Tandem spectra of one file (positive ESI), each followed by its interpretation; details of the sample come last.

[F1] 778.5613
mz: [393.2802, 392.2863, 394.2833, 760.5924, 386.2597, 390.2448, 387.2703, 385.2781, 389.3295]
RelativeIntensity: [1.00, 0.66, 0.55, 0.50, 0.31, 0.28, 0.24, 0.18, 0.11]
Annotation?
A weak lead: PE 40:5, C45H80NO8P, [M+H-H2O]+. What was isolated is the M+2 isotope of that ion. Eluted at 57.0 min.

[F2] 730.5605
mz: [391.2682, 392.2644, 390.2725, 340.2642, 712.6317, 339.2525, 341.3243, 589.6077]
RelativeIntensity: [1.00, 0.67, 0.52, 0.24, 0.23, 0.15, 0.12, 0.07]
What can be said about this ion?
Tentative composition C41H79NO7P+. What was isolated is the M+2 isotope of that ion. Eluted at 57.6 min.

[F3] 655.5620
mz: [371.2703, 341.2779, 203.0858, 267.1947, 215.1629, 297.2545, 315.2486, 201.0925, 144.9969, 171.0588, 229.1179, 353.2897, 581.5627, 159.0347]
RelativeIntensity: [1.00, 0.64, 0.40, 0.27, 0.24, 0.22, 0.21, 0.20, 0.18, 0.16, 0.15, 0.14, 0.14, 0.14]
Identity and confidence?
Ion formula C43H75O4+; adduct and structure open. A better scan would help confirm this. Eluted at 58.0 min.

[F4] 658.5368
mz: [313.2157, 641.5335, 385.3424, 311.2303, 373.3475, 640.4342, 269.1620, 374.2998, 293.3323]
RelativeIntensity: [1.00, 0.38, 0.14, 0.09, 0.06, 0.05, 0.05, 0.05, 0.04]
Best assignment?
Tentative composition C41H72NO5+. A better scan would help confirm this. Eluted at 57.9 min.

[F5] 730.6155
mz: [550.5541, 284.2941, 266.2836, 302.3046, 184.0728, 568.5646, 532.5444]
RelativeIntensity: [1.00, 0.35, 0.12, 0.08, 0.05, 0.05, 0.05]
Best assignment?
Likely the lipid HexCer 36:0;O2 (C42H83NO8, [M+H]+). Eluted at 56.6 min.

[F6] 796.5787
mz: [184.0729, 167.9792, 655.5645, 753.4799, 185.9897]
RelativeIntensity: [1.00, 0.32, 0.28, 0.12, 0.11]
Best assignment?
Ion formula C45H83NO8P+; adduct and structure open. Class: Glycerophospholipids. A better scan would help confirm this. Eluted at 57.8 min.

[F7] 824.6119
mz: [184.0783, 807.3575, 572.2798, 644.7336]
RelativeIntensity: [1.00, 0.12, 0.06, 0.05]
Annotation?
Ion formula C47H87NO8P+; adduct and structure open. Much of the strong signal is not assigned to this ion. Eluted at 56.8 min.

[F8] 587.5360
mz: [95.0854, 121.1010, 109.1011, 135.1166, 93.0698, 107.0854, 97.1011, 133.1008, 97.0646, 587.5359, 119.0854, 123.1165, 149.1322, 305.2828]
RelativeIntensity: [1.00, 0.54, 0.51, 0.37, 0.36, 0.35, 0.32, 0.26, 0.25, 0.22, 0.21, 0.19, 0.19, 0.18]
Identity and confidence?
Tentative composition C39H71O3+. Eluted at 57.6 min.

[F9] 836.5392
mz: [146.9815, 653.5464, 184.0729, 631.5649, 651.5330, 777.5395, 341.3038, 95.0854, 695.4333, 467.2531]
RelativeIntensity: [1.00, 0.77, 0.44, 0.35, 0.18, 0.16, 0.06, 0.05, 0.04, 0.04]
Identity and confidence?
Tentative composition C46H79NO10P+. Eluted at 57.7 min.

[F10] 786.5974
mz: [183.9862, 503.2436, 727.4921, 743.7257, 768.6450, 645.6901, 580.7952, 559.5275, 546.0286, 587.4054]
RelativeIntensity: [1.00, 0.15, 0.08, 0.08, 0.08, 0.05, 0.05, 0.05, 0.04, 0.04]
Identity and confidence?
Tentative composition C44H85NO8P+. Eluted at 56.7 min.

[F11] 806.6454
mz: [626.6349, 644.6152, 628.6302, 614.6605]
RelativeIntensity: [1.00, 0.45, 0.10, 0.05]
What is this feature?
Likely formula C48H87NO8 ([M+H]+, ion C48H88NO8+). A better scan would help confirm this. Eluted at 58.2 min.

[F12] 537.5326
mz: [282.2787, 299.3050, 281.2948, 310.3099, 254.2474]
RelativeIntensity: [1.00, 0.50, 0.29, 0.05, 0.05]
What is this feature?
Tentatively N-[2-(hexadecanoylamino)ethyl]hexadecanamide, CCCCCCCCCCCCCCCC(=O)NCCNC(=O)CCCCCCCCCCCCCCC or a related isomer (C34H68N2O2, [M+H]+). Class: Fatty Acyls. Eluted at 57.1 min.
Candidates for C34H68N2O2 [M+H]+, with the chance of each: N-[2-(hexadecanoylamino)ethyl]hexadecanamide, CCCCCCCCCCCCCCCC(=O)NCCNC(=O)CCCCCCCCCCCCCCC: 57%; CCCCCCCCCCCCCCCCCC(=O)NCCNC(=O)CCCCCCCCCCCCC (in silico): 4%; not listed: 39%

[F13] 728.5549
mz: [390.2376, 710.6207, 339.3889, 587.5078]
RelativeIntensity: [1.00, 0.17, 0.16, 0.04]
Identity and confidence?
Tentative composition C41H79NO7P+. A better scan would help confirm this. Eluted at 57.4 min.

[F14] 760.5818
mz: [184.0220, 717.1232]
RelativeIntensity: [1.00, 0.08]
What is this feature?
Tentative composition C42H83NO8P+. A better scan would help confirm this. Eluted at 58.1 min.

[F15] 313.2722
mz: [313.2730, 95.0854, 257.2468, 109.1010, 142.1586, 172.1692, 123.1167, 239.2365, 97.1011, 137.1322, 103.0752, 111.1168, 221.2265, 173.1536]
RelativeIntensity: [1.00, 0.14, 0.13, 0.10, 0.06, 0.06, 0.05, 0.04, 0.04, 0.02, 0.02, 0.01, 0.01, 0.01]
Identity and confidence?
Likely the lipid MG 16:0 (C19H38O4, [M+H-H2O]+). Eluted at 56.7 min.

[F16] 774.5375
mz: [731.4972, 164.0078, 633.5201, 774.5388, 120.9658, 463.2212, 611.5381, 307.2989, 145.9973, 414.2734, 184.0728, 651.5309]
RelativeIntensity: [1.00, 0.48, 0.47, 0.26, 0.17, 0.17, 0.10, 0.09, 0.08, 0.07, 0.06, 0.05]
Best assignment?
Tentative composition C43H78NNaO7P+. A better scan would help confirm this. Eluted at 57.8 min.

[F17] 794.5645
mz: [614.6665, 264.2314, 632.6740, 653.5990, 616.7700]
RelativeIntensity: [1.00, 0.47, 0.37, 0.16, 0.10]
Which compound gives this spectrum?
Tentative composition C45H81NO8P+. A better scan would help confirm this. Much of the strong signal is not assigned to this ion. Eluted at 57.5 min.

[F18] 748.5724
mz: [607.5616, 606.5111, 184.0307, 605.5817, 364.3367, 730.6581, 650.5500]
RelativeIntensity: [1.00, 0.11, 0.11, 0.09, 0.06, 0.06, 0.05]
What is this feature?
Tentative composition C41H81NO8P+. What was isolated is the M+2 isotope of that ion. Eluted at 58.1 min.

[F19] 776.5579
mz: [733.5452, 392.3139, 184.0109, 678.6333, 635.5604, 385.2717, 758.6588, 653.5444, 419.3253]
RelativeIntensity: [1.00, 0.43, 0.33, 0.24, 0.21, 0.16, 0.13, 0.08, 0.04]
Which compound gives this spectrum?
Tentative composition C45H79NO7P+. A better scan would help confirm this. Eluted at 58.0 min.

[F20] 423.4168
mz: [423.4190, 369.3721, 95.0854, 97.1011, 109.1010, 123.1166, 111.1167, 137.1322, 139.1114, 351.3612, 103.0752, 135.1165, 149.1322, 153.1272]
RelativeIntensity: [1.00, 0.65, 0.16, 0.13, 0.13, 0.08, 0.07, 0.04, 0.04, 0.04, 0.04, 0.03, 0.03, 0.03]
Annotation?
Ranked ion formulas (unconfirmed): C28H55O2+ 0.83. Low-mass fragments fit 139.1114 C9H15O+, 137.1322 C10H17+, 123.1166 C9H15+, 111.1167 C8H15+, 109.1010 C8H13+, 103.0752 C5H11O2+, 97.1011 C7H13+, 95.0854 C7H11+. Eluted at 57.7 min.

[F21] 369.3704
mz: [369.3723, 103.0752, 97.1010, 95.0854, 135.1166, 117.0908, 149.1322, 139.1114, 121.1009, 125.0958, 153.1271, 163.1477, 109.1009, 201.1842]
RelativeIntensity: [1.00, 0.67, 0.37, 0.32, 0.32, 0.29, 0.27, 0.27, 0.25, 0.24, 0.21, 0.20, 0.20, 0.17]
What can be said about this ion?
Tentative composition C24H49O2+. Eluted at 57.7 min.

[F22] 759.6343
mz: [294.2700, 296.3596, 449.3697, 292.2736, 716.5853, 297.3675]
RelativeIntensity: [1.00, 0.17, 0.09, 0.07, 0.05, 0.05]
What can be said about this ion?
Tentative composition C43H88N2O6P+. A better scan would help confirm this. Eluted at 57.1 min.

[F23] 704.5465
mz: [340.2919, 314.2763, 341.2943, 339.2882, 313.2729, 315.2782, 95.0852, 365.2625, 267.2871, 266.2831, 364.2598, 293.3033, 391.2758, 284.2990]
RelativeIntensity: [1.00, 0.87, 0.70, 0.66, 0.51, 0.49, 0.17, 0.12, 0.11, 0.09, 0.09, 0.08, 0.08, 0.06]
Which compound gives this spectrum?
Low-mass fragments fit 95.0852 C7H11+. Eluted at 57.2 min.

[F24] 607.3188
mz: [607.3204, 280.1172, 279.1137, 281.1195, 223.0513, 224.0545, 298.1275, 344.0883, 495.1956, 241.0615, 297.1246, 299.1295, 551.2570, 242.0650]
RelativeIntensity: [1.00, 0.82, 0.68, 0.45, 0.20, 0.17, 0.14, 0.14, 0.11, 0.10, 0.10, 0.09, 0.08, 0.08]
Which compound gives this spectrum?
Tentative composition C33H51O6P2+. What was isolated is the M+2 isotope of that ion. Eluted at 57.3 min.

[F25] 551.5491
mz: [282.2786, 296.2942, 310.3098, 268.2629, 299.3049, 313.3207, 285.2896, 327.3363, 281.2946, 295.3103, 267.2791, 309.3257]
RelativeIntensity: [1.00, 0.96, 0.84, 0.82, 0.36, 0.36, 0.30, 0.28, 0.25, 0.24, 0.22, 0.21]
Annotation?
Tentatively N-[2-(hexadecanoylamino)ethyl]heptadecanamide, CCCCCCCCCCCCCCCCC(=O)NCCNC(=O)CCCCCCCCCCCCCCC or a related isomer (C35H70N2O2, [M+H]+). Eluted at 58.1 min.
Candidates for C35H70N2O2 [M+H]+, with the chance of each: N-[2-(hexadecanoylamino)ethyl]heptadecanamide, CCCCCCCCCCCCCCCCC(=O)NCCNC(=O)CCCCCCCCCCCCCCC: 57%; N-[3-(hexadecanoylamino)propyl]hexadecanamide, CCCCCCCCCCCCCCCC(=O)NCCCNC(=O)CCCCCCCCCCCCCCC: 8%; not listed: 35%

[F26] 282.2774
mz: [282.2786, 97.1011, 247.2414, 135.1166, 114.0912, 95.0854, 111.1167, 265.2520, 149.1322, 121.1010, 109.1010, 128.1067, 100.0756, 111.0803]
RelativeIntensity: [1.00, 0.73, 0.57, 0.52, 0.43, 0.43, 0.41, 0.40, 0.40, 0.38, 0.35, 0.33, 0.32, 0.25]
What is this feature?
A weak lead: FA 18:1 amide, C18H35NO, [M+H]+. Eluted at 57.4 min.

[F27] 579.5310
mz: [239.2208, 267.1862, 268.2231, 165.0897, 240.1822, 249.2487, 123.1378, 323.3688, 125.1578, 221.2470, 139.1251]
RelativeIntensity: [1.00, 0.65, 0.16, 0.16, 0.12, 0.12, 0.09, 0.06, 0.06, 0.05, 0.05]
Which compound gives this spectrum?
Ion formula C37H71O4+; adduct and structure open. A better scan would help confirm this. Eluted at 57.9 min.

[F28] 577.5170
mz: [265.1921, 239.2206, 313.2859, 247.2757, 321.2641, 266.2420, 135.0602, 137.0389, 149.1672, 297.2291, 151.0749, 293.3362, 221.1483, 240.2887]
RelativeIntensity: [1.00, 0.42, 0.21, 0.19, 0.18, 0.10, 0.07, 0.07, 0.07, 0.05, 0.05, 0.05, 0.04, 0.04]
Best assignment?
Ion formula C37H69O4+; adduct and structure open. A better scan would help confirm this. Eluted at 56.8 min.

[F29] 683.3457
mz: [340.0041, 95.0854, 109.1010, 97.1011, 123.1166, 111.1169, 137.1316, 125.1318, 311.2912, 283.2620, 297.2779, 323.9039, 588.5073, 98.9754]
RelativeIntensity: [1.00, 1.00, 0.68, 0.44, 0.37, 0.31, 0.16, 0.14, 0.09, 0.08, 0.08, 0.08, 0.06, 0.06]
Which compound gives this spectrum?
Low-mass fragments fit 137.1316 C10H17+, 125.1318 C9H17+, 123.1166 C9H15+, 111.1169 C8H15+, 109.1010 C8H13+, 97.1011 C7H13+, 95.0854 C7H11+. Eluted at 57.7 min.

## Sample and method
Organism: Mus musculus
Instrument: LTQ Orbitrap Velos
Study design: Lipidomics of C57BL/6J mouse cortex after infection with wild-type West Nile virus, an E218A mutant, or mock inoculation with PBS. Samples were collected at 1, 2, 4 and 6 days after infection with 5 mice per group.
Material: brain cortex
Method: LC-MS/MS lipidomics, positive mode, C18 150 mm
Extract: MPLEx chloroform/methanol, lipid phase
Strain: C57BL/6J
Treatment: wild-type West Nile virus
Time: 1 days
Dataset: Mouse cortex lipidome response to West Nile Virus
